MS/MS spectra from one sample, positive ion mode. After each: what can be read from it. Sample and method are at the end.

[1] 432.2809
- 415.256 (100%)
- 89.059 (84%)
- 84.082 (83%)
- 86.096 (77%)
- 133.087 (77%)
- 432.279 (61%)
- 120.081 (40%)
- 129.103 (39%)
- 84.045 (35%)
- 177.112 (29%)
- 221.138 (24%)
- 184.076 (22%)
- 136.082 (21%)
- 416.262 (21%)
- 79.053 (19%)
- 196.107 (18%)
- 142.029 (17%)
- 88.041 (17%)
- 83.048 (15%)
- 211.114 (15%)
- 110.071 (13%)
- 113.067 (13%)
Small ions: 120.081 C8H10N+, 89.059 C4H9O2+, 86.096 C5H12N+. Possible markers: 120.081 (phenylalanine immonium), 89.059 (polyethylene glycol unit). No formula scored well. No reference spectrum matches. Elutes at 2.3 min.

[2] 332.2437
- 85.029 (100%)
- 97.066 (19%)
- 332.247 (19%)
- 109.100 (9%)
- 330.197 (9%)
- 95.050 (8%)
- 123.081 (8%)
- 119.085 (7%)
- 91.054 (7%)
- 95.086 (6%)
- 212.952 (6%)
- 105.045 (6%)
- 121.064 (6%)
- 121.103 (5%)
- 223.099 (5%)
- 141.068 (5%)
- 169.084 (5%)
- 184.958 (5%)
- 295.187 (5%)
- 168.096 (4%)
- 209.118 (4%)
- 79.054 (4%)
Peaks explained: 123.081 C8H11O+, 119.085 C9H11+, 97.066 C6H9O+, 85.029 C4H5O2+. Ion formula probably C17H34NO5+. (p = 0.66). Elutes at 2.4 min.

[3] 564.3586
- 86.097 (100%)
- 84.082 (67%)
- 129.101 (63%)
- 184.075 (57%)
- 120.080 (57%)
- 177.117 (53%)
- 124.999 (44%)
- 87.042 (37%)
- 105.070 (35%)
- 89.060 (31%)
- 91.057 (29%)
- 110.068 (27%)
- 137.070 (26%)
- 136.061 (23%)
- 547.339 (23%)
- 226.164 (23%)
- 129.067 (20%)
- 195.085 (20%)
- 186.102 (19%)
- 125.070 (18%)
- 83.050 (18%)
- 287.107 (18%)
Small ions: 105.070 C8H9+, 89.060 C4H9O2+, 86.097 C5H12N+. Possible markers: 89.060 (polyethylene glycol unit). No formula scored well. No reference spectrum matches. Elutes at 2.3 min.

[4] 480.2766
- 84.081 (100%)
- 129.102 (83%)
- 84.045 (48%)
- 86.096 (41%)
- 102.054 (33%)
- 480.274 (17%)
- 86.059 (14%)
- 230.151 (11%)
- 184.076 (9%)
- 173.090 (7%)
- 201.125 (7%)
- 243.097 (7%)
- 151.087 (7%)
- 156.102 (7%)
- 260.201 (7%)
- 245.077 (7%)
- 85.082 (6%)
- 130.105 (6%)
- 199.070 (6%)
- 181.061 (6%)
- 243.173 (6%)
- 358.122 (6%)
Small ions: 129.102 C6H13N2O+, 84.081 C5H10N+, 84.045 C4H6NO+. Possible markers: 84.081 (lysine or pipecolate immonium), 84.045 (glutamate or glutamine fragment). No formula scored well. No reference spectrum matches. Elutes at 2.3 min.

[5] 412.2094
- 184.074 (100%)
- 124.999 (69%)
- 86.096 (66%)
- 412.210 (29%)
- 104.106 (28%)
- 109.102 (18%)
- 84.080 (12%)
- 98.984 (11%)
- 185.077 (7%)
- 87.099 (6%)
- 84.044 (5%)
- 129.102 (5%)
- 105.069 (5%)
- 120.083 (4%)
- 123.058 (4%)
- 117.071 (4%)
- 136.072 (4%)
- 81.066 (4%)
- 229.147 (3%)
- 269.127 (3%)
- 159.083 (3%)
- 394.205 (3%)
Fragments: 109.102 C8H13+, 104.106 C5H14NO+, 98.984 H4O4P+, 86.096 C5H12N+. A weak lead: LPC 9:1;O, C17H34NO8P, [M+H]+. (p = 0.71). Elutes at 2.3 min.

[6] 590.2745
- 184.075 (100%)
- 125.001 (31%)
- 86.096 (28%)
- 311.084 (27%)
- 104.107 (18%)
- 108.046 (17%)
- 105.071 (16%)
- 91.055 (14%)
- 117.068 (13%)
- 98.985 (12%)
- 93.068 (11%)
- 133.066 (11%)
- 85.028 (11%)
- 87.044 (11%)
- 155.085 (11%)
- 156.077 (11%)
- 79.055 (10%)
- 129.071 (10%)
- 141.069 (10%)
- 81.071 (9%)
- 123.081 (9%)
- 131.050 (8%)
Small ions: 105.071 C8H9+, 104.107 C5H14NO+, 86.096 C5H12N+. Possible markers: 104.107 (choline). No formula scored well. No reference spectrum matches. Elutes at 2.4 min.

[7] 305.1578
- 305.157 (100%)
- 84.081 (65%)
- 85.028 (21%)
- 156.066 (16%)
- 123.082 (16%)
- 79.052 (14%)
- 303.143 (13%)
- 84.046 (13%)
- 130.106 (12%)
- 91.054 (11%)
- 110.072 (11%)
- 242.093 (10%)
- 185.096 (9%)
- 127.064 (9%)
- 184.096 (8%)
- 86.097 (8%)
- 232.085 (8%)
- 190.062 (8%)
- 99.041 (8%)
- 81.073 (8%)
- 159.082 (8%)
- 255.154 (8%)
Small ions: 156.066 C7H10NO3+, 85.028 C4H5O2+, 84.081 C5H10N+. Possible markers: 84.081 (lysine or pipecolate immonium). No formula scored well. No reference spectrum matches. Elutes at 2.3 min.

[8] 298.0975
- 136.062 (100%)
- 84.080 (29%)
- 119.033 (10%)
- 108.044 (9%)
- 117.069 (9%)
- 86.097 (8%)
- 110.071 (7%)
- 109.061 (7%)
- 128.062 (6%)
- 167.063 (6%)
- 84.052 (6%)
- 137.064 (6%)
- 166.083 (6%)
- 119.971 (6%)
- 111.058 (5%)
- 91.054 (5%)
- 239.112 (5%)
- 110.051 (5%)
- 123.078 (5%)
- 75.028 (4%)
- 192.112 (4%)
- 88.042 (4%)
Tentatively 5'-methylthioadenosine, CSCC1OC(n2cnc3c(N)ncnc32)C(O)C1O or a related isomer (C11H15N5O3S, [M+H]+). (p = 0.56). Elutes at 2.3 min.

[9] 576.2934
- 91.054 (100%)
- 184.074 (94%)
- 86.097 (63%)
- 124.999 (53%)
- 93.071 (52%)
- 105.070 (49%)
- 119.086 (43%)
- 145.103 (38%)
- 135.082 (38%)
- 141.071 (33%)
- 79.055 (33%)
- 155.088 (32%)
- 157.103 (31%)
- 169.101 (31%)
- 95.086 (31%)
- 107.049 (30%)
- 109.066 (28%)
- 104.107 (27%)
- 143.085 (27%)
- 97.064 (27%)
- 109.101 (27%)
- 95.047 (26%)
Assigned ions: 169.101 C13H13+, 119.086 C9H11+, 105.070 C8H9+, 95.086 C7H11+, 91.054 C7H7+, 86.097 C5H12N+. Ion formula probably C27H47NO10P+. (p = 0.53). Elutes at 2.4 min.

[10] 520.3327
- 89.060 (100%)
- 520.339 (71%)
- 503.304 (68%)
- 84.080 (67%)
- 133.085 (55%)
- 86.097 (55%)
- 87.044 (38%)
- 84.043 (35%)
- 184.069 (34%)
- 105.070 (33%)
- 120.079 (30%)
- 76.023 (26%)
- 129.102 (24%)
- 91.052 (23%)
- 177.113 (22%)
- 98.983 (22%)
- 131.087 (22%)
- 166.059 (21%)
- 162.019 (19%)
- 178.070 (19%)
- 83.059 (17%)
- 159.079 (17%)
Precursor loses NH3 to 503.304. Small ions: 89.060 C4H9O2+, 86.097 C5H12N+, 84.080 C5H10N+. Possible markers: 89.060 (polyethylene glycol unit), 86.097 (leucine or isoleucine immonium), 84.080 (lysine or pipecolate immonium). No formula scored well. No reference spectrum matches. Elutes at 2.3 min.

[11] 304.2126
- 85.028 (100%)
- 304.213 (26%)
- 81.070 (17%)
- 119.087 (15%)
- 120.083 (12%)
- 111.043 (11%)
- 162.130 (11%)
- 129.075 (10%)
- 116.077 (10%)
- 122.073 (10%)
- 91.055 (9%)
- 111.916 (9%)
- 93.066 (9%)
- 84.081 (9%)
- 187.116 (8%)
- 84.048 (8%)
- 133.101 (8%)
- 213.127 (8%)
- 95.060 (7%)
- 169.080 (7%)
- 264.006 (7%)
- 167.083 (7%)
Ion formula probably C15H30NO5+. (p = 0.55). Elutes at 2.3 min.

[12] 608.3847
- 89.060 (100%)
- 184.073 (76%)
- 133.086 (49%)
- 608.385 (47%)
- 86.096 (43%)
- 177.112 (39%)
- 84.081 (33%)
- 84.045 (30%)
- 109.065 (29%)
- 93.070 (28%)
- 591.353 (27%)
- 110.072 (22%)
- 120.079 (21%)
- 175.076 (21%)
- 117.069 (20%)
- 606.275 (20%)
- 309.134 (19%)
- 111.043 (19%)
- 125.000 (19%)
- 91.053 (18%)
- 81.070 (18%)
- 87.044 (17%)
Small ions: 133.086 C6H13O3+, 89.060 C4H9O2+, 86.096 C5H12N+. Possible markers: 133.086 (polyethylene glycol unit), 89.060 (polyethylene glycol unit). No formula scored well. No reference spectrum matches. Elutes at 2.3 min.

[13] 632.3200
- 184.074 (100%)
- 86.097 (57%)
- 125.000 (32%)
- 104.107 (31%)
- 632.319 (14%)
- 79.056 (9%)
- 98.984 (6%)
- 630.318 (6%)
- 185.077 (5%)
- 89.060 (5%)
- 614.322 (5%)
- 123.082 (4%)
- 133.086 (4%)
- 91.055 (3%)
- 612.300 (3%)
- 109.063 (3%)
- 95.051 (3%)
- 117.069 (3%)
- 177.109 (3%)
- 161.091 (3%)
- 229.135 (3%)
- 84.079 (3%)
Small ions: 104.107 C5H14NO+, 86.097 C5H12N+. Possible markers: 104.107 (choline). No formula scored well. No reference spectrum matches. Elutes at 2.4 min.

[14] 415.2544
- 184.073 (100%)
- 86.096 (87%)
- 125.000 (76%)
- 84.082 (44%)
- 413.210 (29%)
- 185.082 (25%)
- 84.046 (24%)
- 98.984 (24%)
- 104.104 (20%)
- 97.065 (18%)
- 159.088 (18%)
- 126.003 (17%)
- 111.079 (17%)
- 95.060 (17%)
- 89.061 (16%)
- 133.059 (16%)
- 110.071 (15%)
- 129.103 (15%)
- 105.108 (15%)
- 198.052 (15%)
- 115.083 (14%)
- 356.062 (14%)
Small ions: 97.065 C6H9O+, 95.060 C5H7N2+, 86.096 C5H12N+. No formula scored well. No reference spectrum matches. Elutes at 2.3 min.

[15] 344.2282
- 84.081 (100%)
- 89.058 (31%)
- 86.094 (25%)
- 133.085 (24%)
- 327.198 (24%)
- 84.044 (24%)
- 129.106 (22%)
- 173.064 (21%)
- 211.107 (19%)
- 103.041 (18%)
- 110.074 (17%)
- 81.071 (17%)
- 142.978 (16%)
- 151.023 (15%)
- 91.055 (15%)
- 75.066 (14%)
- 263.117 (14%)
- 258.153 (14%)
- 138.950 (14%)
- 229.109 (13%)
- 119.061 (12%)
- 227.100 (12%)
Ion formula probably C14H34NO8+. This spectrum alone may not be enough to confirm it. Elutes at 2.3 min.

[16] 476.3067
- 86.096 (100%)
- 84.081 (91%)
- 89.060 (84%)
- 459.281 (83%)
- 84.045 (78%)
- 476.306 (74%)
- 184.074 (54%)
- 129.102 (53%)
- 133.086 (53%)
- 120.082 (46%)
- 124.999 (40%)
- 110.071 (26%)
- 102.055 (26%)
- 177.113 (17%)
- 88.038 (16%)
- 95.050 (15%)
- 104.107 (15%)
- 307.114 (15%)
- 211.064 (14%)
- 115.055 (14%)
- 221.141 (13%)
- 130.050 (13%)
Small ions: 89.060 C4H9O2+, 86.096 C5H12N+, 84.081 C5H10N+. Possible markers: 89.060 (polyethylene glycol unit), 84.081 (lysine or pipecolate immonium). No formula scored well. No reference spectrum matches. Elutes at 2.3 min.

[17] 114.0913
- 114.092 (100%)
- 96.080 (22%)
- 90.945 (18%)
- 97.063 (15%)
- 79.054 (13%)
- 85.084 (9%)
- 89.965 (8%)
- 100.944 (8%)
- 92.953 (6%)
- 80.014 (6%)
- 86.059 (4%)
Precursor loses H2O to 96.080, H2O + NH3 to 79.054. Ion formula probably C6H12NO+. A better scan would help confirm this. Elutes at 2.2 min.

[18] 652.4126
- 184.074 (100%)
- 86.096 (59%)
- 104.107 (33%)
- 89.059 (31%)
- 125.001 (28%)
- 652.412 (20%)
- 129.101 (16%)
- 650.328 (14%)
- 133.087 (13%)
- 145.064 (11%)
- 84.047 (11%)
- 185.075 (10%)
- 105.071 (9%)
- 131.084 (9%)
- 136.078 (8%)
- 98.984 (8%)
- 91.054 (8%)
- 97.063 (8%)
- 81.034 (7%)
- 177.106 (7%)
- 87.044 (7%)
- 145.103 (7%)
Small ions: 104.107 C5H14NO+, 89.059 C4H9O2+, 86.096 C5H12N+. Possible markers: 104.107 (choline), 89.059 (polyethylene glycol unit). No formula scored well. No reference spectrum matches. Elutes at 2.3 min.

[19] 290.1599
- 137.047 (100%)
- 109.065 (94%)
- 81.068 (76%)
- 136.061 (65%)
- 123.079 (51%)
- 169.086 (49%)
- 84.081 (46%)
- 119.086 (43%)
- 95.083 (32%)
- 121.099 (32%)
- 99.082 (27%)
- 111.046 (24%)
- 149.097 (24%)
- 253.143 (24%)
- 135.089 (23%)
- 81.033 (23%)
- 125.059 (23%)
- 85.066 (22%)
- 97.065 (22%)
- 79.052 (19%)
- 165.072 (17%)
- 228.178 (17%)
Ion formula probably C13H24NO6+. Elutes at 2.3 min.

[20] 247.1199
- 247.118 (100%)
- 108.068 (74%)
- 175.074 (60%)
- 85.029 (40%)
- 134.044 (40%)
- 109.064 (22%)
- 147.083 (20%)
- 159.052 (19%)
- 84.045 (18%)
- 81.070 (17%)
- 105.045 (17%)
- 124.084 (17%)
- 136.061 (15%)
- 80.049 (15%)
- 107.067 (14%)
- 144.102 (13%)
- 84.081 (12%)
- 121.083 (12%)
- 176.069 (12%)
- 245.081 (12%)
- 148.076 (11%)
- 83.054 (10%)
Small ions: 105.045 C6H5N2+, 84.045 C4H6NO+, 81.070 C6H9+. Possible markers: 84.045 (glutamate or glutamine fragment). No formula scored well. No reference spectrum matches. Elutes at 2.3 min.

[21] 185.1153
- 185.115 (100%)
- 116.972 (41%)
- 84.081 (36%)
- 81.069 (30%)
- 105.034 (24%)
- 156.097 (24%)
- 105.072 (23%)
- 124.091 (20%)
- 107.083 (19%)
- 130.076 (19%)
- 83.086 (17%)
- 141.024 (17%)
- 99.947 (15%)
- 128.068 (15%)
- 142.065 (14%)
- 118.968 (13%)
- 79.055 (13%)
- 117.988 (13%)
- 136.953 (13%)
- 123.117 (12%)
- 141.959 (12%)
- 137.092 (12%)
No formula scored well. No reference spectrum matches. Elutes at 2.4 min.

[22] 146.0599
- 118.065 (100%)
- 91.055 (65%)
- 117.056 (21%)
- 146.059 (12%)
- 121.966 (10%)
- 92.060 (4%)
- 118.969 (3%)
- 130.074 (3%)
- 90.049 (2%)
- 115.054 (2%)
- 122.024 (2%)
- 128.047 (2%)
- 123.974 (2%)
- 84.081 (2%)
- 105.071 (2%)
Precursor loses CO to 118.065. Composition C9H8NO+; not identified further. A better scan would help confirm this. (p = 0.97). Elutes at 2.4 min.

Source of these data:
Source: Mus musculus
Instrument: maXis
Preparation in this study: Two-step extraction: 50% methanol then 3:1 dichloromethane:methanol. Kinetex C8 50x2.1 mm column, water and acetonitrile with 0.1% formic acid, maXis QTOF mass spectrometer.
Health: uninfected control
Material: heart tissue
Data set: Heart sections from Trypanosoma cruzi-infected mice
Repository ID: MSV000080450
